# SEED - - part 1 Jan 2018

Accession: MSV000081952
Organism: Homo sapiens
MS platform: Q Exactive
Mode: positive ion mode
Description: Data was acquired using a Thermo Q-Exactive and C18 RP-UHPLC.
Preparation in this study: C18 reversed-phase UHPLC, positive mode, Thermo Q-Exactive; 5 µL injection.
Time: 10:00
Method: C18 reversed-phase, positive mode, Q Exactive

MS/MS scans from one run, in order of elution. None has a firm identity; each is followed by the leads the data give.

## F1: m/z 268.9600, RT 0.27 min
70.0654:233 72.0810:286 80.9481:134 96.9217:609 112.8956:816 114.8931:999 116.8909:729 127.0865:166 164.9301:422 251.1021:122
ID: Likely inorganic or metal-containing ion. Confidence 0.80.

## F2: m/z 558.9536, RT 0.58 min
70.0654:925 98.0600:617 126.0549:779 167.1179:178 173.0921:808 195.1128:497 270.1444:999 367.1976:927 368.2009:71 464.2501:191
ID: Small ions: 173.0921 C7H13N2O3+, 167.1179 C9H15N2O+, 126.0549 C6H8NO2+, 98.0600 C5H8NO+, 70.0654 C4H8N+. Possible markers: 70.0654 (proline immonium).

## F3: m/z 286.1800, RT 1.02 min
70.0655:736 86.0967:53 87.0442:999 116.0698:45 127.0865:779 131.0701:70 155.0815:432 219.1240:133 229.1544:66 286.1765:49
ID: Small ions: 87.0442 C4H7O2+, 86.0967 C5H12N+, 70.0655 C4H8N+. Possible markers: 70.0655 (proline immonium).

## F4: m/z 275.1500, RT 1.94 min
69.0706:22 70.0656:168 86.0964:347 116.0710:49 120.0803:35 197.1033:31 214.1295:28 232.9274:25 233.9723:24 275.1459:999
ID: Ranked ion formulas (unconfirmed): C14H19N4O2+ (78% of fragment height). Top candidate: [M+H]+ of C14H18N4O2. Assuming C14H19N4O2+: peaks explained: 197.1033 C8H13N4O2+, 120.0803 C8H10N+, 116.0710 C5H10NO2+, 86.0964 C5H12N+, 70.0656 C4H8N+, 69.0706 C5H9+.

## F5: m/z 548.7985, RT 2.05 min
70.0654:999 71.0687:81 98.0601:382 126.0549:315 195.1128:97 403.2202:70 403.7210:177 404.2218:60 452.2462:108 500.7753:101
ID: Small ions: 126.0549 C6H8NO2+, 98.0601 C5H8NO+, 70.0654 C4H8N+. Possible markers: 70.0654 (proline immonium).

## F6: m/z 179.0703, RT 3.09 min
55.0183:252[C3H3O+] 56.9653:241 91.0541:133[C7H7+ (loss of C3H4O3)] 97.9911:156 119.0493:398[C8H7O+ (loss of C2H4O2)] 133.0646:181[C9H9O+ (loss of CH2O2)] 147.0441:999[C9H7O2+ (loss of CH4O)] 155.9748:216 161.0596:596[C10H9O2+ (loss of H2O)] 179.0699:432[C10H11O3+ precursor]
ID: Likely Coniferyl aldehyde, COc1cc(C=CC=O)ccc1O or a close isomer (C10H10O3, [M+H]+). Confidence 0.75.
Candidates for C10H10O3 [M+H]+, with the chance of each: Coniferyl aldehyde, COc1cc(C=CC=O)ccc1O (47%); 3-(3-hydroxy-4-methoxyphenyl)prop-2-enal, COc1ccc(C=CC=O)cc1O (7%); 3-(2-hydroxy-3-methoxyphenyl)prop-2-enal, COc1cccc(C=CC=O)c1O (4%); other (42%)

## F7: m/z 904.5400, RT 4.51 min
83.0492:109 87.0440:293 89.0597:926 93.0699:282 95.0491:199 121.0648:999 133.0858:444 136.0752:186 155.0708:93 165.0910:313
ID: Small ions: 155.0708 C8H11O3+, 133.0858 C6H13O3+, 121.0648 C8H9O+, 95.0491 C6H7O+, 93.0699 C7H9+, 89.0597 C4H9O2+, 87.0440 C4H7O2+, 83.0492 C5H7O+. Possible markers: 133.0858 (polyethylene glycol unit), 89.0597 (polyethylene glycol unit).

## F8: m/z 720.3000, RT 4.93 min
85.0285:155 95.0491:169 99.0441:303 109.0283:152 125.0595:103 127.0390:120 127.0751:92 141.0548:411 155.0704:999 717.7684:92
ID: Ranked ion formulas (unconfirmed): C39H46NO12+ (77% of fragment height). Small ions: 155.0704 C8H11O3+, 141.0548 C7H9O3+, 127.0390 C6H7O3+, 109.0283 C6H5O2+, 99.0441 C5H7O2+, 95.0491 C6H7O+, 85.0285 C4H5O2+.

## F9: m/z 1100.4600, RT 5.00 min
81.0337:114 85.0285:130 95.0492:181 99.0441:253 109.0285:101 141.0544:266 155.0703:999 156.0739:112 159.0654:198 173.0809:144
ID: Small ions: 155.0703 C8H11O3+, 109.0285 C6H5O2+, 99.0441 C5H7O2+, 95.0492 C6H7O+, 85.0285 C4H5O2+, 81.0337 C5H5O+.

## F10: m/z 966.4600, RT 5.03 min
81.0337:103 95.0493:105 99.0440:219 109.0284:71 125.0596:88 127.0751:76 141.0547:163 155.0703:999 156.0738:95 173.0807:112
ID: Small ions: 155.0703 C8H11O3+, 141.0547 C7H9O3+, 125.0596 C7H9O2+, 109.0284 C6H5O2+, 99.0440 C5H7O2+, 95.0493 C6H7O+, 81.0337 C5H5O+.

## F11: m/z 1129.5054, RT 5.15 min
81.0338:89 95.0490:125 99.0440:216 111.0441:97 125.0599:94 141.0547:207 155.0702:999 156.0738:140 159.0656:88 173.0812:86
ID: Small ions: 155.0702 C8H11O3+, 141.0547 C7H9O3+, 125.0599 C7H9O2+, 111.0441 C6H7O2+, 99.0440 C5H7O2+, 95.0490 C6H7O+, 81.0338 C5H5O+.

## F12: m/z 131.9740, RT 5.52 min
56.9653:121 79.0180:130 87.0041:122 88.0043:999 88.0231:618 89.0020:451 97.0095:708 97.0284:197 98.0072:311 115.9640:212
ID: Not annotated.

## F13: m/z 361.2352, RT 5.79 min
65.9403:57 81.0335:60[C5H5O+] 97.0777:64 109.0286:55[C6H5O2+] 127.1341:65 163.0755:134[C10H11O2+] 361.2352:999[C20H34NaO4+ precursor]
ID: Tentative composition C20H34NaO4+. This ion alone may not settle the call. Confidence 0.61.

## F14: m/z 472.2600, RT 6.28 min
57.0702:84[C4H9+] 85.1015:66[C6H13+] 89.0596:147[C4H9O2+] 107.0701:454[C4H11O3+] 143.0340:999[C6H7O4+] 145.0493:759[C6H9O4+] 162.8374:75 225.0067:781[C6H9O7S+] 330.3633:71 448.6713:73
ID: Tentative composition C20H42NO9S+. Confidence 0.52.
Candidates for C20H38O9S [M+NH4]+, with the chance of each: 4-[2-(2-dodecoxyethoxy)ethoxy]-4-oxo-3-sulfobutanoic acid, CCCCCCCCCCCCOCCOCCOC(=O)C(CC(=O)O)S(=O)(=O)O (7%); 4-[2-(2-dodecoxyethoxy)ethoxy]-4-oxo-2-sulfobutanoic acid, CCCCCCCCCCCCOCCOCCOC(=O)CC(C(=O)O)S(=O)(=O)O (4%); other (89%)

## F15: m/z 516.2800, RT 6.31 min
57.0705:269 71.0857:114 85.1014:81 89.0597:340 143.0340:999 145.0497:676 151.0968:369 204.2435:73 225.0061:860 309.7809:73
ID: Ranked ion formulas (unconfirmed): C25H42NO10+ (82% of fragment height). Top candidate: [M+NH4]+ of C25H38O10. Assuming C25H42NO10+: assigned ions: 151.0968 C6H15O4+, 145.0497 C6H9O4+, 143.0340 C6H7O4+, 89.0597 C4H9O2+, 85.1014 C6H13+, 71.0857 C5H11+, 57.0705 C4H9+.

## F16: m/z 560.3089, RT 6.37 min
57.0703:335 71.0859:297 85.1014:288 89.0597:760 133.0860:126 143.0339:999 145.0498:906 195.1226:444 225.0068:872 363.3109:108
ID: Small ions: 133.0860 C6H13O3+, 89.0597 C4H9O2+, 85.1014 C6H13+, 71.0859 C5H11+, 57.0703 C4H9+. Possible markers: 89.0597 (polyethylene glycol unit).

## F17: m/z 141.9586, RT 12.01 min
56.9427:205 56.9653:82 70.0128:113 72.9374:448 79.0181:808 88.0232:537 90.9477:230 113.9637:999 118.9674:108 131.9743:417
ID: Likely inorganic or metal-containing ion. Confidence 0.80.
